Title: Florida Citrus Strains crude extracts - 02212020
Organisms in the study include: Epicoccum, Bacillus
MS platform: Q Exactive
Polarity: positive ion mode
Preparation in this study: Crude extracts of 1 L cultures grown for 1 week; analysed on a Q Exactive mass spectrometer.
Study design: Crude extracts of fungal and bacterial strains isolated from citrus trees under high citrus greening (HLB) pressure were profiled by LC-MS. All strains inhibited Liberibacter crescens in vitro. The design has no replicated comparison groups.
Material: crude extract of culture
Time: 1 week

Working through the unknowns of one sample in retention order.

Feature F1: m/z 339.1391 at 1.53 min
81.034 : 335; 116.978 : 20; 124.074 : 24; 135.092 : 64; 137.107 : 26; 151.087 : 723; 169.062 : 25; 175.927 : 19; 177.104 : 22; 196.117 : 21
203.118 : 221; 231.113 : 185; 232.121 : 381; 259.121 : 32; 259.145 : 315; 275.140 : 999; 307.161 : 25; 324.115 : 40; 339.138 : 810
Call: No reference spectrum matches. Tentative formulas, best first: C16H23N2O4S+ (91% of fragment height). Small ions: 151.087 C8H11N2O+, 135.092 C8H11N2+, 81.034 C5H5O+.

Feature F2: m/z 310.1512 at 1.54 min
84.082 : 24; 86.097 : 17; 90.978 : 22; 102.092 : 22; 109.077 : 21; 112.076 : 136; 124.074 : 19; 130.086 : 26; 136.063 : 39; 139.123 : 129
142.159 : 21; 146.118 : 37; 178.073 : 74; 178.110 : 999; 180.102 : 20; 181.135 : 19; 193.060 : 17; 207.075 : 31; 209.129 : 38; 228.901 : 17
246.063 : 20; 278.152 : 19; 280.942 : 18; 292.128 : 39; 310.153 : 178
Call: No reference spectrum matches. No formula scored well. Mass differences fit C5H8O4 to 178.110. Small ions: 139.123 C8H15N2+, 112.076 C6H10NO+.

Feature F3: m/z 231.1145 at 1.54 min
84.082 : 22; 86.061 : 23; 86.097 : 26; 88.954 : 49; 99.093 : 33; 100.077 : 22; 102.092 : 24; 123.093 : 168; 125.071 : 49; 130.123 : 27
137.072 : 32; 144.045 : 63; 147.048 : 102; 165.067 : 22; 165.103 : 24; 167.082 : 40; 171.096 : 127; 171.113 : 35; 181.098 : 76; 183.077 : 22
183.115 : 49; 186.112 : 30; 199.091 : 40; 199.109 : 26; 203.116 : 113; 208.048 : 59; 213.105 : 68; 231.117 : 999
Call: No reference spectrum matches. No formula scored well. Small ions: 165.103 C9H13N2O+, 137.072 C7H9N2O+, 125.071 C6H9N2O+, 123.093 C7H11N2+, 99.093 C5H11N2+, 86.061 C4H8NO+, 84.082 C5H10N+.

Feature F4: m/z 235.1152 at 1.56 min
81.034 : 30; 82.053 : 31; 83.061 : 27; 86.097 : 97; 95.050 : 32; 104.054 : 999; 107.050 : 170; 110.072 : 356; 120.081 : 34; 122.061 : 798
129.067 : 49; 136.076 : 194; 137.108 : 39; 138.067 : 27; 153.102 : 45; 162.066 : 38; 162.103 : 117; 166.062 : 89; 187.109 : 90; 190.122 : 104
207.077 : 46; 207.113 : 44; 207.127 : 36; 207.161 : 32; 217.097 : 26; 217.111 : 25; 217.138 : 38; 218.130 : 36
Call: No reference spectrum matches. No formula scored well. Small ions: 162.103 C9H12N3+, 136.076 C8H10NO+, 107.050 C7H7O+. Possible markers: 136.076 (tyrosine immonium).

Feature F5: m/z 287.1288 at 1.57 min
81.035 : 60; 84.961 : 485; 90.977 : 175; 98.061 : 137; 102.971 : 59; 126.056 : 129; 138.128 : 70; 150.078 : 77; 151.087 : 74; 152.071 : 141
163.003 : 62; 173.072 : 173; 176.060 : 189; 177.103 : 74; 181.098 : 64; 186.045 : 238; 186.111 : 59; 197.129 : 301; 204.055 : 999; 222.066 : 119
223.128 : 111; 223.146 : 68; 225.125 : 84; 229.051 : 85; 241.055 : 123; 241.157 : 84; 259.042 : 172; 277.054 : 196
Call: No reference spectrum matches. No formula scored well. Small ions: 152.071 C8H10NO2+, 151.087 C8H11N2O+, 150.078 C6H8N5+, 138.128 C9H16N+, 126.056 C6H8NO2+, 98.061 C5H8NO+.

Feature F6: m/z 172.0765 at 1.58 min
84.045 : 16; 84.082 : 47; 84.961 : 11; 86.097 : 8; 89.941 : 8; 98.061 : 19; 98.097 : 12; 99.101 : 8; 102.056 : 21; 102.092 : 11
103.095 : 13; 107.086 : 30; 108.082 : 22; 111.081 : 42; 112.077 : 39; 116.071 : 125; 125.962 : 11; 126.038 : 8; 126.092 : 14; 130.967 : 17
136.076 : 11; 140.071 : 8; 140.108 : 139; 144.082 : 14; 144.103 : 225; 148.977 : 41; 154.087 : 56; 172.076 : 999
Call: Ion formula C11H10NO+; adduct and structure open. This ion alone may not settle the call.

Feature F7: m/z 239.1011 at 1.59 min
94.030 : 24; 118.066 : 9; 163.085 : 51 "C7H12N2NaO+ (C2H4O3 lost)"; 164.069 : 141 "C7H11NNaO2+ (C2H5NO2 lost)"; 207.075 : 641 "C8H12N2NaO3+ (CH4O lost)"; 221.092 : 7; 239.102 : 999 "C9H16N2NaO4+ precursor"
Call: Ion C9H16N2NaO4+, likely [M+Na]+ of C9H16N2O4; structure open. Class: Carboxylic acids and derivatives. Confidence 0.75.

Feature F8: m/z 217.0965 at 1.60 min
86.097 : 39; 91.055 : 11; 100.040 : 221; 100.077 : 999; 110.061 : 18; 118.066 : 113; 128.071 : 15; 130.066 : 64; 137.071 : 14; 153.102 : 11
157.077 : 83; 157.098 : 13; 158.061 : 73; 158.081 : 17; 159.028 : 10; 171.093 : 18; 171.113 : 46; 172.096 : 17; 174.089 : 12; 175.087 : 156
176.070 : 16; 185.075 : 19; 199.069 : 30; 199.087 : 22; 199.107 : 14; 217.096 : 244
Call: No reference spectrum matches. No formula scored well. Small ions: 157.077 C10H9N2+, 130.066 C9H8N+, 118.066 C8H8N+, 100.077 C5H10NO+, 100.040 C4H6NO2+.

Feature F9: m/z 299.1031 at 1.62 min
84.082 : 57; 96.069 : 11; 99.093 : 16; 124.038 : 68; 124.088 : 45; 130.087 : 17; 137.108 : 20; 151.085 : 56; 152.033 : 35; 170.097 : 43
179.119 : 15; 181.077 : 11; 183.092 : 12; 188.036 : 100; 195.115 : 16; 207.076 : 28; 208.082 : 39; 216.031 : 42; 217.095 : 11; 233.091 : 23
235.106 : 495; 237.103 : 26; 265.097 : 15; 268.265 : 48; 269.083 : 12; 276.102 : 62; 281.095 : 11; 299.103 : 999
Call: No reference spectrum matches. No formula scored well. Small ions: 170.097 C12H12N+, 124.088 C6H10N3+, 84.082 C5H10N+.

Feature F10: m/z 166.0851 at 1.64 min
103.055 : 46 "C8H7+ (CH5NO2 lost)"; 105.071 : 14; 107.050 : 25; 120.082 : 999 "C8H10N+ (CH2O2 lost)"; 121.077 : 119; 122.084 : 15; 123.045 : 23; 123.092 : 67; 131.050 : 29; 132.050 : 20
139.087 : 30; 148.076 : 26; 148.113 : 14; 149.060 : 16; 149.072 : 27; 149.108 : 10; 166.085 : 432 "C9H12NO2+ precursor"
Call: Ion formula C9H12NO2+; adduct and structure open. Confidence 0.92.
Possible structures (probability): 30% Cinnamic acid, O=C(O)C=Cc1ccccc1 as [M+NH4]+; 8% Phenylalanine, NC(Cc1ccccc1)C(=O)O as [M+H]+; 62% none of these

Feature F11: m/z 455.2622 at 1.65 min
85.040 : 25; 96.082 : 12; 113.108 : 25; 141.103 : 280 "C7H13N2O+"; 169.098 : 83 "C8H13N2O2+"; 211.109 : 999 "C10H15N2O3+"; 228.135 : 338 "C10H18N3O3+"; 284.092 : 11; 409.177 : 14
Call: Tentative composition C20H35N6O6+. Class: Carboxylic acids and derivatives. Confidence 0.86.
Possible structures for C10H17N3O3 [2M+H]+ (probability): 11% CC(C)CC1NC(=O)C(CC(N)=O)NC1=O; 89% none of these

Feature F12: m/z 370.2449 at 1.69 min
84.081 : 12; 88.077 : 20 "C4H10NO+"; 89.061 : 23 "C4H9O2+"; 114.092 : 169 "C6H12NO+"; 125.072 : 8; 132.103 : 74 "C6H14NO2+"; 153.053 : 20; 158.119 : 5; 176.129 : 390 "C8H18NO3+"; 180.100 : 72
181.098 : 89; 220.155 : 45 "C10H22NO4+"; 258.133 : 11; 264.181 : 143 "C12H26NO5+"; 308.207 : 12; 342.097 : 6; 370.245 : 999 "C16H36NO8+ precursor"
Call: Ion C16H36NO8+, likely [M+H]+ of C16H35NO8; structure open. Confidence 0.89.
Possible structures for C16H35NO8 [M+H]+ (probability): 30% OCCOCCOCCNCCOCCOCCOCCOCCO; 19% OCCOCCOCCN(CCOCCO)CCOCCOCCO; 7% OCCOCCNCCOCCOCCOCCOCCOCCO; 44% none of these

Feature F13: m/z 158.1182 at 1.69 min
84.082 : 755 "C5H10N+ (C3H6O2 lost)"; 85.066 : 999 "C5H9O+ (C3H7NO lost)"; 102.092 : 252 "C5H12NO+ (C3H4O lost)"; 140.107 : 16; 158.118 : 70 "C8H16NO2+ precursor"
Call: [M+H]+ of C8H15NO2; best candidate, uncertain: N-(4-oxopentyl)propanamide, CCC(=O)NCCCC(C)=O. Confidence 0.70.
Possible structures for C8H15NO2 [M+H]+ (probability): 70% N-(4-oxopentyl)propanamide, CCC(=O)NCCCC(C)=O; 30% none of these

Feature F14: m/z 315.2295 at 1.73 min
81.034 : 24; 84.082 : 445 "C5H10N+"; 84.961 : 214; 85.066 : 296 "C5H9O+"; 86.097 : 20; 102.092 : 176 "C5H12NO+"; 102.971 : 32; 115.087 : 25; 116.998 : 23; 140.107 : 49 "C8H14NO+"
144.993 : 29; 158.118 : 999 "C8H16NO2+"; 163.003 : 102; 163.074 : 23; 171.114 : 28; 177.089 : 23; 191.080 : 32; 208.096 : 20; 245.082 : 27; 246.085 : 36
251.053 : 25; 251.138 : 73; 264.096 : 19; 273.077 : 64; 274.080 : 126; 291.087 : 24; 292.091 : 80; 297.136 : 40
Call: Tentative composition C16H31N2O4+. Confidence 0.82.

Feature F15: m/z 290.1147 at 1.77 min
84.045 : 49 "C4H6NO+"; 85.077 : 67 "C4H9N2+"; 99.056 : 89 "C4H7N2O+"; 107.050 : 47 "C7H7O+"; 111.056 : 136 "C5H7N2O+"; 127.051 : 109 "C5H7N2O2+"; 129.067 : 82 "C5H9N2O2+"; 130.066 : 349 "C9H8N+"; 134.061 : 248 "C8H8NO+"; 136.076 : 106 "C8H10NO+"
139.051 : 251 "C6H7N2O2+"; 145.061 : 215 "C5H9N2O3+"; 146.061 : 220 "C9H8NO+"; 157.062 : 158 "C6H9N2O3+"; 157.077 : 176 "C10H9N2+"; 158.061 : 94 "C10H8NO+"; 175.087 : 112 "C10H11N2O+"; 181.098 : 94 "C9H13N2O2+"; 185.072 : 37; 191.119 : 39
199.087 : 47 "C12H11N2O+ (C2H5NO3 lost)"; 227.082 : 57 "C13H11N2O2+ (CH5NO2 lost)"; 242.093 : 278 "C13H12N3O2+ (CH4O2 lost)"; 244.109 : 179 "C13H14N3O2+ (CH2O2 lost)"; 245.094 : 97 "C13H13N2O3+ (CH3NO lost)"; 254.093 : 150 "C14H12N3O2+ (2 H2O lost)"; 272.104 : 999 "C14H14N3O3+ (H2O lost)"; 290.115 : 410 "C14H16N3O4+ precursor"
Call: [M+H]+ of C14H15N3O4; a weak lead is O=C1NC(CO)C(=O)N2C1CC1(O)c3ccccc3NC21 or something close to it. Class: Indoles and derivatives. Confidence 0.51.
Possible structures for C14H15N3O4 [M+H]+ (probability): 38% O=C1NC(CO)C(=O)N2C1CC1(O)c3ccccc3NC21; 62% none of these

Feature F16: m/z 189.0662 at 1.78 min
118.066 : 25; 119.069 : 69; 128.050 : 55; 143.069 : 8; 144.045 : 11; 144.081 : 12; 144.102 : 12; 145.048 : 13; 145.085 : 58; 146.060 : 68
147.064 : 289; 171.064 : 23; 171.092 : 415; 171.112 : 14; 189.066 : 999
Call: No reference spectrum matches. No formula scored well. Mass differences fit HNCO to 146.060. Small ions: 128.050 C9H6N+, 118.066 C8H8N+.

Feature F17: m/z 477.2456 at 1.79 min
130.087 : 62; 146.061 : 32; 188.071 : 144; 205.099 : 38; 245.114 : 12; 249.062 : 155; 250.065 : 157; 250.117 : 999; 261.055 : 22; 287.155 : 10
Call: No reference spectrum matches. Tentative formulas, best first: C21H37N2O10+ (97% of fragment height). If C21H37N2O10+: main product ions: 249.062 C9H13O8+, 188.071 C11H10NO2+, 130.087 C6H12NO2+.

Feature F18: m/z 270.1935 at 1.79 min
84.082 : 109 "C5H10N+"; 86.097 : 35 "C5H12N+"; 89.061 : 92; 98.061 : 67 "C5H8NO+"; 103.040 : 28; 123.081 : 37 "C8H11O+"; 133.087 : 82; 139.087 : 20; 140.108 : 27; 152.107 : 20
158.060 : 74; 169.098 : 19; 177.113 : 26; 182.166 : 24; 183.150 : 210 "C10H19N2O+ (C2H5N3O lost)"; 199.088 : 35; 206.080 : 35; 206.155 : 22; 210.161 : 52 "C11H20N3O+ (CH4N2O lost)"; 211.145 : 758 "C11H19N2O2+ (CH5N3 lost)"
225.124 : 22; 238.121 : 40; 239.150 : 132; 252.115 : 39; 252.138 : 19; 252.159 : 27; 253.168 : 136; 270.194 : 999 "C12H24N5O2+ precursor"
Call: Ion C12H24N5O2+, likely [M+H]+ of C12H23N5O2; structure open. Confidence 0.75.
Possible structures for C12H23N5O2 [M+H]+ (probability): 38% cyclo(L-Leu-Arg), CC(C)CC1NC(=O)C(CCCNC(=N)N)NC1=O; 5% CCC(C)C1NC(=O)C(CCCNC(=N)N)NC1=O (in silico); 57% none of these

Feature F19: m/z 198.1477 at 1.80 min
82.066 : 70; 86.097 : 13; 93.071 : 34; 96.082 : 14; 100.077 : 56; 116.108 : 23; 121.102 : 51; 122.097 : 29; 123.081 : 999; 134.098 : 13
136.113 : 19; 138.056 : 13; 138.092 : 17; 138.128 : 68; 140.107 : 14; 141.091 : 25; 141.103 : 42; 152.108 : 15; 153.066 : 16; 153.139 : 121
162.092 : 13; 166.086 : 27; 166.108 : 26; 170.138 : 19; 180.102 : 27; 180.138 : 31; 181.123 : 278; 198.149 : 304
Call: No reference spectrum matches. No formula scored well. Small ions: 153.139 C9H17N2+, 138.128 C9H16N+, 123.081 C8H11O+, 121.102 C9H13+, 100.077 C5H10NO+.
